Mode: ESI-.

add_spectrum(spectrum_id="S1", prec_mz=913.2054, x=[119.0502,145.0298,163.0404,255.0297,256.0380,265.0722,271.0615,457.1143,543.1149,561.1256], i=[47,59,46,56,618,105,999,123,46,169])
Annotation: Best ion formula, uncertain: C42H41O23-. Collision energy 27.5.
Assigned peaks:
  561.1256 = C26H25O14-
  543.1149 = C26H23O13-
  457.1143 = C23H21O10-
  271.0615 = C15H11O5-
  265.0722 = C13H13O6-
  256.0380 = C14H8O5-•
  163.0404 = C9H7O3-
  145.0298 = C9H5O2-
  119.0502 = C8H7O-
